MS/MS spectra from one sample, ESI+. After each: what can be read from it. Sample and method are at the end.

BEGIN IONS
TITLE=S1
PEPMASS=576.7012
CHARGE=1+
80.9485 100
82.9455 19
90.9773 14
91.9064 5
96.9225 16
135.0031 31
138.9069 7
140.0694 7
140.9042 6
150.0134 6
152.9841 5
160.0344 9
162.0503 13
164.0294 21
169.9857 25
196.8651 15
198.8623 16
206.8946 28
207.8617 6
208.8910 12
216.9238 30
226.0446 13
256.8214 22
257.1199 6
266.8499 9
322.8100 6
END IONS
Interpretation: Likely inorganic or metal-containing ion. Confidence 0.80. It comes off at 17 s.

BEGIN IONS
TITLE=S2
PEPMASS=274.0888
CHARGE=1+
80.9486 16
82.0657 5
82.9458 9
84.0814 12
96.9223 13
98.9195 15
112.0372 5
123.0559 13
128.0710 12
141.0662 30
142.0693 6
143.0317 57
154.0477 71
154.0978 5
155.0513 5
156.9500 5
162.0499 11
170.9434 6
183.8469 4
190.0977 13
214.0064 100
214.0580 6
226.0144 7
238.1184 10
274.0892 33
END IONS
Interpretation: Composition C9H17NNaO7+; not identified further. It comes off at 19 s.

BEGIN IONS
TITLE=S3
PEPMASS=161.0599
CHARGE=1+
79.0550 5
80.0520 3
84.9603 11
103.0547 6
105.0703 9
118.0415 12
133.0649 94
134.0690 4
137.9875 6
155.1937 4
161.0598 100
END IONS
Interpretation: Likely formula C10H10O3 ([M+H-H2O]+, ion C10H9O2+). Confidence 0.80. It comes off at 235 s.
Candidates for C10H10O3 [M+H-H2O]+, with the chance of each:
3-Methoxycinnamic acid, COc1cccc(C=CC(=O)O)c1 0.10
none of these 0.90
Peak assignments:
161.0598 C10H9O2+ (precursor)
133.0649 C9H9O+ (CO lost)
118.0415 C8H6O+•
105.0703 C8H9+ (C2O2 lost)
103.0547 C8H7+ (C2H2O2 lost)
79.0550 C6H7+ (C4H2O2 lost)

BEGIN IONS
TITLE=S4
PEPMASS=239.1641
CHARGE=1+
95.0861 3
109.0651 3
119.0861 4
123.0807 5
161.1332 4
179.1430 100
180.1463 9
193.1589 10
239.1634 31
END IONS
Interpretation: Tentatively 3,4-Dimethyl-5-pentyl-2-furanpropanoic acid, CCCCCc1oc(CCC(=O)O)c(C)c1C or a related isomer (C14H22O3, [M+H]+). Confidence 0.57. It comes off at 373 s.
Candidates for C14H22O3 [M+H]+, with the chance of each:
3,4-Dimethyl-5-pentyl-2-furanpropanoic acid, CCCCCc1oc(CCC(=O)O)c(C)c1C 0.44
none of these 0.56
Peak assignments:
239.1634 C14H23O3+ (precursor)
193.1589 C13H21O+ (CH2O2 lost)
179.1430 C12H19O+ (C2H4O2 lost)
123.0807 C8H11O+

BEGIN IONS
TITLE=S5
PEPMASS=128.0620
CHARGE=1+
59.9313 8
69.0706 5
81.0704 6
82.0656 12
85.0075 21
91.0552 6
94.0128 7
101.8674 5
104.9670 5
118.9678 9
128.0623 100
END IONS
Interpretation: No annotation. It comes off at 395 s.

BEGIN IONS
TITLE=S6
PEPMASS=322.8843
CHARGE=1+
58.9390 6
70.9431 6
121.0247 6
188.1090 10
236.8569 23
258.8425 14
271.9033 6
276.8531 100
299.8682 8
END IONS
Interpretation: Likely inorganic or metal-containing ion. Confidence 0.80. It comes off at 717 s.

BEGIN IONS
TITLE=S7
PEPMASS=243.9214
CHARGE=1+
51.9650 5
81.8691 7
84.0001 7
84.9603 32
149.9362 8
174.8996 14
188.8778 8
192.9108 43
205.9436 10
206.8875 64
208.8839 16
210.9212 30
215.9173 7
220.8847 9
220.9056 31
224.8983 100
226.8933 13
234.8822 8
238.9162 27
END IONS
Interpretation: Likely inorganic or metal-containing ion. Confidence 0.80. It comes off at 725 s.

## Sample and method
Organism or sample type: Rattus norvegicus
MS platform: Q Exactive
Material: blood plasma
Sleep: sleep deprivation
Latitude and longitude as deposited: 42.06 N, 87.67 W
Time: time point 4
Method: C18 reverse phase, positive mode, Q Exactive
Treatment: prebiotic diet (GOS and polydextrose)
Strain: Sprague Dawley
Extract: methanol-water methanol-water (4:1)
Study: ONR Primary - Stool and Plasma
